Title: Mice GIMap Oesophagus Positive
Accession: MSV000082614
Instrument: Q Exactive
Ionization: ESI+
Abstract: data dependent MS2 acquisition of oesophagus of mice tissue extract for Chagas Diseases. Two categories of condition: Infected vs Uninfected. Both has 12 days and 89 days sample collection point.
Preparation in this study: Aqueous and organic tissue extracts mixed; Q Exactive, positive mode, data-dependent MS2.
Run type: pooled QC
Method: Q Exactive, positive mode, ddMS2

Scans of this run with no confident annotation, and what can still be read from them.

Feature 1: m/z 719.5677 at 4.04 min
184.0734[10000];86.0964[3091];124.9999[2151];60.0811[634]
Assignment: Likely formula C39H79N2O7P ([M+H]+, ion C39H80N2O7P+).
Peaks:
  m/z 60.0811 C3H10N+
  m/z 86.0964 C5H12N+
  m/z 124.9999 C2H6O4P+
  m/z 184.0734 C5H15NO4P+

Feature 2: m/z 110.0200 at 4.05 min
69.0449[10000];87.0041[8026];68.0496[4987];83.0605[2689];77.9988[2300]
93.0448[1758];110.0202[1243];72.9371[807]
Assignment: Not annotated.

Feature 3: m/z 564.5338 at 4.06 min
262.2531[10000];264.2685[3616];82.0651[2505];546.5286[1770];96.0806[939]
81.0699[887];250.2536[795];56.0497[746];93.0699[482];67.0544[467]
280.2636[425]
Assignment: Tentatively the lipid Cer 36:2;O2 (C36H69NO3, [M+H]+).
Peaks:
  m/z 56.0497 C3H6N+
  m/z 67.0544 C5H7+
  m/z 81.0699 C6H9+
  m/z 82.0651 C5H8N+
  m/z 93.0699 C7H9+
  m/z 96.0806 C6H10N+
  m/z 250.2536 C17H32N+
  m/z 262.2531 C18H32N+
  m/z 264.2685 C18H34N+
  m/z 280.2636 C18H34NO+

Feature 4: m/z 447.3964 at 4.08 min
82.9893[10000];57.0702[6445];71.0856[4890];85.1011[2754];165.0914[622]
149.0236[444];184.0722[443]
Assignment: Likely formula C26H55O3P ([M+H]+, ion C26H56O3P+).
Candidates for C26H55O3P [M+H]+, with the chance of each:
  ditridecyl hydrogen phosphite, CCCCCCCCCCCCCOP(O)OCCCCCCCCCCCCC: 0.30
  bis(11-methyldodecyl) hydrogen phosphite, CC(C)CCCCCCCCCCOP(O)OCCCCCCCCCCC(C)C: 0.07
  octyl bis(3,5,5-trimethylhexyl) phosphite, CCCCCCCCOP(OCCC(C)CC(C)(C)C)OCCC(C)CC(C)(C)C: 0.04
  decyl dioctyl phosphite, CCCCCCCCCCOP(OCCCCCCCC)OCCCCCCCC: 0.04
  CC(C)CCCCCCCOP(OCCCCCC(C)C)OCCCCCC(C)C (in silico): 0.03
  other: 0.52
Peaks:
  m/z 57.0702 C4H9+
  m/z 71.0856 C5H11+
  m/z 82.9893 H4O3P+
  m/z 85.1011 C6H13+

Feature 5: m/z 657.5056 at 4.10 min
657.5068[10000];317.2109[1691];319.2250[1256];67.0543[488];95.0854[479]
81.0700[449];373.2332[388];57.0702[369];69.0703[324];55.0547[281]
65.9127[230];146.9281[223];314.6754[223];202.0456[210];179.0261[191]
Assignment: Best ion formula, uncertain: C39H70NaO6+.
Peaks:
  m/z 55.0547 C4H7+
  m/z 57.0702 C4H9+
  m/z 67.0543 C5H7+
  m/z 69.0703 C5H9+
  m/z 81.0700 C6H9+
  m/z 95.0854 C7H11+
  m/z 317.2109 C20H29O3+
  m/z 319.2250 C18H32NaO3+
  m/z 657.5068 C39H70NaO6+ (precursor)

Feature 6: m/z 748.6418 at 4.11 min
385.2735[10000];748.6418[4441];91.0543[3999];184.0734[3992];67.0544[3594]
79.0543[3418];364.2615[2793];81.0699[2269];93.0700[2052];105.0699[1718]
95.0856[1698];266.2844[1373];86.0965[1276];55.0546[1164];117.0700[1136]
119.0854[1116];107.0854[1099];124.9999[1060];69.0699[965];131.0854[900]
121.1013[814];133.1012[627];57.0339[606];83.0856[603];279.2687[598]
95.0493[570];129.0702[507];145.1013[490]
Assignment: Low-mass fragments fit 133.1012 C10H13+, 131.0854 C10H11+, 129.0702 C10H9+, 121.1013 C9H13+, 119.0854 C9H11+, 117.0700 C9H9+, 107.0854 C8H11+, 105.0699 C8H9+, 95.0856 C7H11+, 95.0493 C6H7O+, 93.0700 C7H9+, 91.0543 C7H7+, 86.0965 C5H12N+, 83.0856 C6H11+, 81.0699 C6H9+, 79.0543 C6H7+, 69.0699 C5H9+, 67.0544 C5H7+, 57.0339 C3H5O+, 55.0546 C4H7+. Possible markers: 91.0543 (benzyl or tropylium).

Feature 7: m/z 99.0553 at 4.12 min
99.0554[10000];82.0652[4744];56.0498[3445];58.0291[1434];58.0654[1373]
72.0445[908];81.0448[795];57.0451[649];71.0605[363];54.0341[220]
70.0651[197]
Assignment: Ion formula C4H7N2O+; adduct and structure open.
Peaks:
  m/z 54.0341 C3H4N+ loss of CH3NO
  m/z 56.0498 C3H6N+ loss of HNCO
  m/z 57.0451 C2H5N2+ loss of C2H2O
  m/z 58.0291 C2H4NO+ loss of C2H3N
  m/z 71.0605 C3H7N2+ loss of CO
  m/z 72.0445 C3H6NO+ loss of HCN
  m/z 81.0448 C4H5N2+ loss of H2O
  m/z 99.0554 C4H7N2O+ (precursor)

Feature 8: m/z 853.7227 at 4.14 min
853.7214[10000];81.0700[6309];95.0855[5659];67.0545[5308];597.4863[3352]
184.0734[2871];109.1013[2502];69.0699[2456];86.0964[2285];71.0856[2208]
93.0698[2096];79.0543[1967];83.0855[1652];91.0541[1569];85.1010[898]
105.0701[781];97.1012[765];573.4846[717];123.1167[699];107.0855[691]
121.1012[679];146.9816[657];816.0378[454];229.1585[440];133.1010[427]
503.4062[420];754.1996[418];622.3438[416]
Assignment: Low-mass fragments fit 133.1010 C10H13+, 123.1167 C9H15+, 121.1012 C9H13+, 109.1013 C8H13+, 107.0855 C8H11+, 105.0701 C8H9+, 97.1012 C7H13+, 95.0855 C7H11+, 93.0698 C7H9+, 91.0541 C7H7+, 86.0964 C5H12N+, 85.1010 C6H13+, 83.0855 C6H11+, 81.0700 C6H9+, 79.0543 C6H7+, 71.0856 C5H11+, 69.0699 C5H9+, 67.0545 C5H7+. Possible markers: 91.0541 (benzyl or tropylium).

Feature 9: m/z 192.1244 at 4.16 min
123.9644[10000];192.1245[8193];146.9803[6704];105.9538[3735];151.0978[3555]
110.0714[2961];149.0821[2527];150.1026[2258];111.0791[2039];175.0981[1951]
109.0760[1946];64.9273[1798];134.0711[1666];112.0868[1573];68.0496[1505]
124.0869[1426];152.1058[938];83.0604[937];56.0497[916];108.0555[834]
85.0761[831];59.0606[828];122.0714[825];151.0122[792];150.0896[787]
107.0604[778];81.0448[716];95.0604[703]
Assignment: Best ion formula, uncertain: C9H14N5+.
Peaks:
  m/z 56.0497 C3H6N+
  m/z 59.0606 C2H7N2+
  m/z 68.0496 C4H6N+
  m/z 81.0448 C4H5N2+
  m/z 83.0604 C4H7N2+
  m/z 85.0761 C4H9N2+
  m/z 95.0604 C5H7N2+ loss of C4H7N3
  m/z 107.0604 C6H7N2+ loss of C3H7N3
  m/z 108.0555 C5H6N3+ loss of C4H8N2
  m/z 109.0760 C6H9N2+ loss of C3H5N3
  m/z 110.0714 C5H8N3+ loss of C4H6N2
  m/z 112.0868 C5H10N3+ loss of C4H4N2
  m/z 122.0714 C6H8N3+ loss of C3H6N2
  m/z 124.0869 C6H10N3+ loss of C3H4N2
  m/z 134.0711 C7H8N3+ loss of C2H6N2
  m/z 149.0821 C7H9N4+ loss of C2H5N
  m/z 150.1026 C8H12N3+ loss of CH2N2
  m/z 151.0978 C7H11N4+ loss of C2H3N
  m/z 175.0981 C9H11N4+ loss of NH3
  m/z 192.1245 C9H14N5+ (precursor)

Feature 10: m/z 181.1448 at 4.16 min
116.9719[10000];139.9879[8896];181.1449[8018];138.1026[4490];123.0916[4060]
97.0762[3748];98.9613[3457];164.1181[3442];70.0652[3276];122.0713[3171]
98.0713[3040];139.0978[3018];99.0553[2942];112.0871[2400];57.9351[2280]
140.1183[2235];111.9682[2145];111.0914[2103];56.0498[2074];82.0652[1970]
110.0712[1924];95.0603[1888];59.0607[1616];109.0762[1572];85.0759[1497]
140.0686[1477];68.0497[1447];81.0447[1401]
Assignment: Ion formula C9H17N4+; adduct and structure open. A better scan would help confirm this.
Peaks:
  m/z 56.0498 C3H6N+
  m/z 59.0607 C2H7N2+
  m/z 68.0497 C4H6N+
  m/z 70.0652 C4H8N+
  m/z 81.0447 C4H5N2+
  m/z 82.0652 C5H8N+ loss of C4H9N3
  m/z 85.0759 C4H9N2+ loss of C5H8N2
  m/z 95.0603 C5H7N2+ loss of C4H10N2
  m/z 97.0762 C5H9N2+ loss of C4H8N2
  m/z 98.0713 C4H8N3+ loss of C5H9N
  m/z 109.0762 C6H9N2+ loss of C3H8N2
  m/z 110.0712 C5H8N3+ loss of C4H9N
  m/z 111.0914 C6H11N2+ loss of C3H6N2
  m/z 112.0871 C5H10N3+ loss of C4H7N
  m/z 122.0713 C6H8N3+ loss of C3H9N
  m/z 123.0916 C7H11N2+ loss of C2H6N2
  m/z 138.1026 C7H12N3+ loss of C2H5N
  m/z 139.0978 C6H11N4+ loss of C3H6
  m/z 140.1183 C7H14N3+ loss of C2H3N
  m/z 164.1181 C9H14N3+ loss of NH3
  m/z 181.1449 C9H17N4+ (precursor)

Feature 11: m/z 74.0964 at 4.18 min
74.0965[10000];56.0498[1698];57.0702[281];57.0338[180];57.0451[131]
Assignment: Best ion formula, uncertain: C4H12N+.

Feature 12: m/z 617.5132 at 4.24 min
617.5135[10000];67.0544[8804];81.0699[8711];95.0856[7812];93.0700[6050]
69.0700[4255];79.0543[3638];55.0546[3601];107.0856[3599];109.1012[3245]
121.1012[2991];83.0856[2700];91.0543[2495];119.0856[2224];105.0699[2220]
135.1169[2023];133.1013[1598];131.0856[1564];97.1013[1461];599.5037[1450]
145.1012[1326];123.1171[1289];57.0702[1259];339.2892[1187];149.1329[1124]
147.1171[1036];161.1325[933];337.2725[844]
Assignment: Best ion formula, uncertain: C39H69O5+.
Peaks:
  m/z 55.0546 C4H7+
  m/z 57.0702 C4H9+
  m/z 67.0544 C5H7+
  m/z 69.0700 C5H9+
  m/z 79.0543 C6H7+
  m/z 81.0699 C6H9+
  m/z 83.0856 C6H11+
  m/z 91.0543 C7H7+
  m/z 93.0700 C7H9+
  m/z 95.0856 C7H11+
  m/z 97.1013 C7H13+
  m/z 105.0699 C8H9+
  m/z 107.0856 C8H11+
  m/z 109.1012 C8H13+
  m/z 119.0856 C9H11+
  m/z 121.1012 C9H13+
  m/z 123.1171 C9H15+
  m/z 131.0856 C10H11+
  m/z 133.1013 C10H13+
  m/z 135.1169 C10H15+
  m/z 145.1012 C11H13+
  m/z 147.1171 C11H15+
  m/z 149.1329 C11H17+
  m/z 161.1325 C12H17+
  m/z 339.2892 C21H39O3+
  m/z 599.5037 C39H67O4+ loss of H2O
  m/z 617.5135 C39H69O5+ (precursor)

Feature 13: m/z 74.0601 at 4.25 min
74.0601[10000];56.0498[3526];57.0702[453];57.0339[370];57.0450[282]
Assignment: Likely formula C3H7NO ([M+H]+, ion C3H8NO+).
Candidates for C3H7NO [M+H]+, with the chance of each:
  Aminoacetone, CC(=O)CN: 0.45
  other: 0.55
Peaks:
  m/z 56.0498 C3H6N+ loss of H2O
  m/z 57.0339 C3H5O+ loss of NH3
  m/z 74.0601 C3H8NO+ (precursor)

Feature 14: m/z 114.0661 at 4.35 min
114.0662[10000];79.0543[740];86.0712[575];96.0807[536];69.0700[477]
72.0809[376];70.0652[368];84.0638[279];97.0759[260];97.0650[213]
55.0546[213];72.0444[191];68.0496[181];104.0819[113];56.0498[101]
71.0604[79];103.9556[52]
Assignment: Ion formula C4H8N3O+; adduct and structure open.

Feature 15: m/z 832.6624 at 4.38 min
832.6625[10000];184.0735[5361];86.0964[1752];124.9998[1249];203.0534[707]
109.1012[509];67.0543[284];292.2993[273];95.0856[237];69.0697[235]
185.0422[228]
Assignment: Low-mass fragments fit 109.1012 C8H13+, 86.0964 C5H12N+, 67.0543 C5H7+.

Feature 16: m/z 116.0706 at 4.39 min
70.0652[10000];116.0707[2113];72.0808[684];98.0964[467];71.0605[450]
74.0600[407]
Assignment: [M+H]+ of C5H9NO2, probably Proline, O=C(O)C1CCCN1. Class: Carboxylic acids and derivatives.
Candidates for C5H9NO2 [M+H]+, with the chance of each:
  Proline, O=C(O)C1CCCN1: 0.81
  other: 0.19
Peaks:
  m/z 70.0652 C4H8N+ pyrrolinium (proline/pyrrolidine immonium)
  m/z 72.0808 C4H10N+ loss of CO2
  m/z 74.0600 C3H8NO+ loss of C2H2O
  m/z 116.0707 C5H10NO2+ (precursor)

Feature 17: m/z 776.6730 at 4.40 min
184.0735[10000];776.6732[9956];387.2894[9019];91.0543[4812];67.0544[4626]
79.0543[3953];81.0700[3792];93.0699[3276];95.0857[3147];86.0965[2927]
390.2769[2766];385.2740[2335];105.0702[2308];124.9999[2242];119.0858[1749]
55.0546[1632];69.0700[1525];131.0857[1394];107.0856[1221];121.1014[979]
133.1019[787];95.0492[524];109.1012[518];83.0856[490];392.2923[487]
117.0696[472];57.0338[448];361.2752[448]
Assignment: Low-mass fragments fit 131.0857 C10H11+, 121.1014 C9H13+, 119.0858 C9H11+, 109.1012 C8H13+, 107.0856 C8H11+, 105.0702 C8H9+, 95.0857 C7H11+, 95.0492 C6H7O+, 93.0699 C7H9+, 91.0543 C7H7+, 86.0965 C5H12N+, 81.0700 C6H9+, 79.0543 C6H7+, 69.0700 C5H9+, 67.0544 C5H7+, 55.0546 C4H7+. Possible markers: 91.0543 (benzyl or tropylium).

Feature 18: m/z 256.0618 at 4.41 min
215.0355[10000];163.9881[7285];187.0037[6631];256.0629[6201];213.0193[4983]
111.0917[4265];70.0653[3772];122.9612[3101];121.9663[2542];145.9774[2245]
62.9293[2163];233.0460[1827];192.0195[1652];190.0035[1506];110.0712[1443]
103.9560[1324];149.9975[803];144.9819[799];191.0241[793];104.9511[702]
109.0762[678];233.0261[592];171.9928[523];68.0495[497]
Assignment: Likely iron adduct ion: FeC8H16N4O2+.

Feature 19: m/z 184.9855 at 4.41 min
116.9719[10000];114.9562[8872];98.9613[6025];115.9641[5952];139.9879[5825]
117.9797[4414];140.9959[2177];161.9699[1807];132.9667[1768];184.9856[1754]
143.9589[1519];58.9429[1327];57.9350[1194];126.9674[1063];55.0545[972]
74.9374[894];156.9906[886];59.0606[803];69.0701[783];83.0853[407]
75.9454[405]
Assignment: Likely inorganic or metal-containing ion.
